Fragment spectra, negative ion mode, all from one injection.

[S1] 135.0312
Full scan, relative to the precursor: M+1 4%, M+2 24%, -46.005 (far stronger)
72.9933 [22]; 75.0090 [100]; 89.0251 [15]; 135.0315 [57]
Ion formula probably C5H3N4O-. A better scan would help confirm this. RT = 13.7 min Energy setting: 53.

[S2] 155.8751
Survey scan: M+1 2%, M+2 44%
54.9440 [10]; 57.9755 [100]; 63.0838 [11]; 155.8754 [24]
Reads as inorganic or metal-containing ion. A better scan would help confirm this. Estimated probability 0.78. RT = 14.1 min Energy setting: 53.

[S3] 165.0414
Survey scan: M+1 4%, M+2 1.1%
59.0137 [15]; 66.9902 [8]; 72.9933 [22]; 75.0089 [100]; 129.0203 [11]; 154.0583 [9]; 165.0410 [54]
Mass differences fit 2 H2O to 129.0203. No confident formula. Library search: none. RT = 14.0 min Energy setting: 53.

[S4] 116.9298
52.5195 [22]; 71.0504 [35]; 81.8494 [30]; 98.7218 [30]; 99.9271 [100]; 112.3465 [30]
Reads as inorganic or metal-containing ion. A better scan would help confirm this. Estimated probability 0.78. The spectrum may be mixed. RT = 13.7 min Energy setting: 53.

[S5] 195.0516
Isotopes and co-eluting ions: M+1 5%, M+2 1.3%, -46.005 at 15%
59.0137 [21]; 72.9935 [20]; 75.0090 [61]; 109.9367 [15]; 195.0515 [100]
Ion formula probably C7H7N4O3-. A better scan would help confirm this. Estimated probability 0.75. RT = 14.1 min Energy setting: 53.
Peak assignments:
195.0515 C7H7N4O3- (precursor)
75.0090 C2H3O3-
72.9935 C2HO3-
59.0137 C2H3O2-

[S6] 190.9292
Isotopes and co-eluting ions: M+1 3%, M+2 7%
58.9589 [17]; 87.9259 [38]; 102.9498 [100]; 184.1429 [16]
Reads as inorganic or metal-containing ion. A better scan would help confirm this. Estimated probability 0.78. RT = 14.0 min Energy setting: 53.

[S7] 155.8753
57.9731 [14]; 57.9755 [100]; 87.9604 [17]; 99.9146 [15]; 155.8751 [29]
Reads as inorganic or metal-containing ion. Estimated probability 0.65. RT = 13.7 min Energy setting: 53.

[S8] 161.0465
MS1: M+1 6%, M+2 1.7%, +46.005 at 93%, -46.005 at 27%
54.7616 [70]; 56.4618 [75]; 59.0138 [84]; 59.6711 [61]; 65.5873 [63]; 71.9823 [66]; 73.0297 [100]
Ion formula probably C7H5N4O-. This ion alone may not settle the call. Much of the strong signal is not assigned to this ion. RT = 13.7 min Energy setting: 53.

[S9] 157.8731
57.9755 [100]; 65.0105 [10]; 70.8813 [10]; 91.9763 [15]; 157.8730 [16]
Reads as inorganic or metal-containing ion. Estimated probability 0.80. RT = 13.9 min Energy setting: 53.

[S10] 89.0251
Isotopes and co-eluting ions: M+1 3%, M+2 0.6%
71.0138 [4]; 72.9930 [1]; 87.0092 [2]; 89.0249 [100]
Likely formula C3H6O3 ([M-H]-, ion C3H5O3-). Estimated probability 0.84. RT = 14.0 min Energy setting: 53.
Peak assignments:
89.0249 C3H5O3- (precursor)
72.9930 C2HO3- (loss of CH4)
71.0138 C3H3O2- (loss of H2O)
Structure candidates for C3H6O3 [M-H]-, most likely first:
Lactic acid, CC(O)C(=O)O, p=0.17
1,1-dihydroxypropan-2-one, CC(=O)C(O)O, p=0.08
Dihydroxyacetone, O=C(CO)CO, p=0.06
prop-2-ene-1,1,2-triol, C=C(O)C(O)O, p=0.05
3,3-dihydroxypropanal, O=CCC(O)O, p=0.04
something else, p=0.60

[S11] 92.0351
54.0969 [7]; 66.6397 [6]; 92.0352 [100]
The ion is C2H6NO3-. A better scan would help confirm this. RT = 13.8 min Energy setting: 53.

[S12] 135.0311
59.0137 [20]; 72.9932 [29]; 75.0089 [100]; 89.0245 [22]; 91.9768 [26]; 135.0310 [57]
No confident formula. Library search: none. The spectrum may be mixed. RT = 14.1 min Energy setting: 53.

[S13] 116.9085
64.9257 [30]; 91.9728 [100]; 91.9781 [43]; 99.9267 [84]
Reads as inorganic or metal-containing ion. Estimated probability 0.80. The spectrum may be mixed. RT = 13.9 min Energy setting: 53.

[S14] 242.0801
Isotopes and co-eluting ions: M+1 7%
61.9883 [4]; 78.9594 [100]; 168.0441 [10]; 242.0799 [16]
Likely formula C7H18NO6P ([M-H]-, ion C7H17NO6P-). Estimated probability 0.77. RT = 13.8 min Energy setting: 53.
Peak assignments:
242.0799 C7H17NO6P- (precursor)
168.0441 C4H11NO4P- (loss of C3H6O2)
78.9594 O3P-

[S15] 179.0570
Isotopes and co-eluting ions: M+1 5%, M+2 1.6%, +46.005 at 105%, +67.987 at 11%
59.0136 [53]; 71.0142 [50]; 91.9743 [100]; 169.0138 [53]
Ion formula probably C7H7N4O2-. A better scan would help confirm this. Much of the strong signal is not assigned to this ion. RT = 13.9 min Energy setting: 53.

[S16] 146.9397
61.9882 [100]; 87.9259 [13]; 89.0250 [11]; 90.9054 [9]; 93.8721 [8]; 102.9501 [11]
No confident formula. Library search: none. The spectrum may be mixed. RT = 13.8 min Energy setting: 53.

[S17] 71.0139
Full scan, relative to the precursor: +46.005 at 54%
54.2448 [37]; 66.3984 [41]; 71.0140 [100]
Ion formula probably C3H3O2-. This ion alone may not settle the call. RT = 14.0 min Energy setting: 53.

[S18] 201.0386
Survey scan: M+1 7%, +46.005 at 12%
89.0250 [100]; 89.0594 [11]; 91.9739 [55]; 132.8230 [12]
Ion formula probably C7H6N4NaO2-. This ion alone may not settle the call. Estimated probability 0.63. RT = 13.7 min Energy setting: 53.

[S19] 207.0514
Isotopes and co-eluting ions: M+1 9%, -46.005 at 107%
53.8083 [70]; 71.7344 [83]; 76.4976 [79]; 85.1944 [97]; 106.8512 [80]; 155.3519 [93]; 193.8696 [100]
Ion formula probably C7H11O7-. A better scan would help confirm this. Much of the strong signal is not assigned to this ion. RT = 13.7 min Energy setting: 53.

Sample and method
Source: Rattus norvegicus
Instrument: Thermo Q Exactive Orbitrap
Preparation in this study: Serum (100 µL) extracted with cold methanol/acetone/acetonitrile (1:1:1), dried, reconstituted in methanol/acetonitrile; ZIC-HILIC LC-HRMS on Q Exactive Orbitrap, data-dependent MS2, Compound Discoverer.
Time: 3 weeks treatment
Treatment: vehicle (saline)
Material: serum
Health: control (group housed)
Sample: group: Control
Data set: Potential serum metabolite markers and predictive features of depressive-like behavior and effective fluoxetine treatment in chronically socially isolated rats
